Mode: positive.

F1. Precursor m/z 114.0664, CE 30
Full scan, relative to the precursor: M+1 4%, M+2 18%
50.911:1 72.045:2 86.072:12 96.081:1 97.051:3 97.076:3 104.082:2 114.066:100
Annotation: [M+H]+ of C4H7N3O; a weak lead is Creatinine, CN1CC(=O)NC1=N or something close to it. Confidence 0.52. It comes off at 868 s.
Peak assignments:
- 72.045: C3H6NO+ (CH2N2 lost)
- 86.072: C3H8N3+ (CO lost)
- 114.066: C4H8N3O+ (precursor)
Structure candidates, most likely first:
- Creatinine, CN1CC(=O)NC1=N as [M+H]+ (0.37)
- Creatine, CN(CC(=O)O)C(=N)N as [M+H-H2O]+ (0.07)
- not listed (0.56)

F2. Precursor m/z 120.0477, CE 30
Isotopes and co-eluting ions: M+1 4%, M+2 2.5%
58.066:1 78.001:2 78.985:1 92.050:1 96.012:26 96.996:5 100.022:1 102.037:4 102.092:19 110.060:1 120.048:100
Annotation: Mass differences fit H2O to 102.037. It comes off at 867 s.

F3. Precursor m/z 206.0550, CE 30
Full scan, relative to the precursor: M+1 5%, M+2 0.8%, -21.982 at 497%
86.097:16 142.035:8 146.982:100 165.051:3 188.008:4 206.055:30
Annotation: Likely Phosphocholine, C[N+](C)(C)CCOP(=O)([O-])O (C5H14NO4P, [M+Na]+). Class: Organic phosphoric acids and derivatives. Confidence 0.87. It comes off at 868 s.
Peak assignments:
- 86.097: C5H12N+
- 146.982: C2H5NaO4P+ (C3H9N lost)
- 206.055: C5H14NNaO4P+ (precursor)
Structure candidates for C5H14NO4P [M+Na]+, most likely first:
- Phosphocholine, C[N+](C)(C)CCOP(=O)([O-])O (0.87)
- not listed (0.13)

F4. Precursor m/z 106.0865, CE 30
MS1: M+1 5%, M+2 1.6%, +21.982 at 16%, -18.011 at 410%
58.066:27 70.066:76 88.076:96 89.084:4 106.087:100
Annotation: [M+H]+ of C4H11NO2; best candidate, uncertain: Diethanolamine, OCCNCCO. Confidence 0.62. It comes off at 868 s.
Peak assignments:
- 58.066: C3H8N+ (CH4O2 lost)
- 70.066: C4H8N+ (2 H2O lost)
- 88.076: C4H10NO+ (H2O lost)
- 106.087: C4H12NO2+ (precursor)
Structure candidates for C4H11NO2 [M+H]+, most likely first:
- Diethanolamine, OCCNCCO (0.62)
- not listed (0.38)

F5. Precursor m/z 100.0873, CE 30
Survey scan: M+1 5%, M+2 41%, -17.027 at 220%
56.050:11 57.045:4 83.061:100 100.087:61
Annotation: Mass differences fit NH3 to 83.061. By mass alone: 83.061 C4H7N2+. It comes off at 868 s.

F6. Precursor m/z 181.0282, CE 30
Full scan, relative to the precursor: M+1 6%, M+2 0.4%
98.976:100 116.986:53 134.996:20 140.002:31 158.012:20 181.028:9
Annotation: Reads as calcium adduct ion (CaC6H9N2O2+). Confidence 0.89. It comes off at 868 s.

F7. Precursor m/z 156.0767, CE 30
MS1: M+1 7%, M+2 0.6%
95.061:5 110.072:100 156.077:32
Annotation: Likely histidine, NC(Cc1c[nH]cn1)C(=O)O (C6H9N3O2, [M+H]+). Class: Carboxylic acids and derivatives. Confidence 0.73. It comes off at 869 s.
Peak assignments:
- 95.061: C5H7N2+ (CH3NO2 lost)
- 110.072: C5H8N3+ histidine immonium
- 156.077: C6H10N3O2+ (precursor)
Structure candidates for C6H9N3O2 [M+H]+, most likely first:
- histidine, NC(Cc1c[nH]cn1)C(=O)O (0.73)
- not listed (0.27)

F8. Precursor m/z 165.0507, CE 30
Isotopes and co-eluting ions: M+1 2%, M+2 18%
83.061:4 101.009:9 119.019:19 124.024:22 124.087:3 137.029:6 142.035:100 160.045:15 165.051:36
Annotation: Reads as magnesium adduct ion (MgC6H9N2O2+). Confidence 0.94. It comes off at 866 s.

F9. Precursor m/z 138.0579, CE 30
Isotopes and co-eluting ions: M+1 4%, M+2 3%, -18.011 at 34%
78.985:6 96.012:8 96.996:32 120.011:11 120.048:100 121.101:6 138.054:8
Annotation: Mass differences fit H2O to 120.048. It comes off at 867 s.

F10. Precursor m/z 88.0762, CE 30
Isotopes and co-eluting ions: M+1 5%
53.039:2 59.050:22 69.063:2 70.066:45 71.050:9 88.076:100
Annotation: Ion C4H10NO+, likely [M+H]+ of C4H9NO; structure open. Confidence 0.87. It comes off at 869 s.
Peak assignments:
- 53.039: C4H5+ (H2O + NH3 lost)
- 59.050: C3H7O+ (CH3N lost)
- 70.066: C4H8N+ (H2O lost)
- 71.050: C4H7O+ (NH3 lost)
- 88.076: C4H10NO+ (precursor)
Structure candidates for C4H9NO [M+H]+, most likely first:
- 3-aminobut-3-en-2-ol, C=C(N)C(C)O (0.12)
- 1-aminobut-3-en-1-ol, C=CCC(N)O (0.04)
- 2-methylazetidin-2-ol, CC1(O)CCN1 (0.04)
- not listed (0.80)

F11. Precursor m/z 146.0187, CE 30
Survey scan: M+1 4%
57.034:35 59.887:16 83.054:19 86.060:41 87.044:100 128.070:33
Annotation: No annotation. It comes off at 871 s.

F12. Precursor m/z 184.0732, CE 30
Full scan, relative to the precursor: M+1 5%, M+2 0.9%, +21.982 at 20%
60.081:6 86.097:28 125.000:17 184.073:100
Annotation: [M]+ of C5H15NO4P; best candidate, uncertain: Phosphocholine, C[N+](C)(C)CCOP(=O)([O-])O. Confidence 0.68. It comes off at 867 s.
Peak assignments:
- 60.081: C3H10N+
- 86.097: C5H12N+ (H3PO4 lost)
- 125.000: C2H6O4P+ (C3H9N lost)
- 184.073: C5H15NO4P+ (precursor)
Structure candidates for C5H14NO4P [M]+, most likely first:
- Phosphocholine, C[N+](C)(C)CCOP(=O)([O-])O (0.68)
- not listed (0.32)

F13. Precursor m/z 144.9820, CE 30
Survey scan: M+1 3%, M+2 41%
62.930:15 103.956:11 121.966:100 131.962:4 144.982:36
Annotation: Likely inorganic or metal-containing ion. Confidence 0.80. It comes off at 869 s.

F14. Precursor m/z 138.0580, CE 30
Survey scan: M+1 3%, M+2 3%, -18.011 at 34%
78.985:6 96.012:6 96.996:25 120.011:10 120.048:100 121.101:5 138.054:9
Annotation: Mass differences fit H2O to 120.048. Formula candidates: C4H12NO2S+ (56% of fragment height). The first would be C4H11NO2S as [M+H]+. Assuming C4H12NO2S+: assigned ions: 120.048 C4H10NOS+, 96.012 CH6NO2S+, 78.985 CH3O2S+. It comes off at 870 s.

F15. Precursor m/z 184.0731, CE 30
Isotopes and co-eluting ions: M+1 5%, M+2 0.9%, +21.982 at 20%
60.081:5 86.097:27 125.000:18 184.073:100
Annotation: [M]+ of C5H15NO4P; best candidate, uncertain: Phosphocholine, C[N+](C)(C)CCOP(=O)([O-])O. Confidence 0.68. It comes off at 871 s.
Peak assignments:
- 60.081: C3H10N+
- 86.097: C5H12N+ (H3PO4 lost)
- 125.000: C2H6O4P+ (C3H9N lost)
- 184.073: C5H15NO4P+ (precursor)
Structure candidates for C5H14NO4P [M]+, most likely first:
- Phosphocholine, C[N+](C)(C)CCOP(=O)([O-])O (0.68)
- not listed (0.32)

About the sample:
Source: Mus musculus
Acquired on: Thermo Q Exactive HF-X Orbitrap
Study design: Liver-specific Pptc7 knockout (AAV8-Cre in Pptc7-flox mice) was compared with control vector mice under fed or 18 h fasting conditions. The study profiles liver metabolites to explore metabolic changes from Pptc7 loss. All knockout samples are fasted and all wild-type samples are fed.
Treatment: fed (control)
Material: Liver
Extract: acetonitrile/methanol/water 4/4/2
Method: HILIC positive mode
Genotype: wild type
Dataset: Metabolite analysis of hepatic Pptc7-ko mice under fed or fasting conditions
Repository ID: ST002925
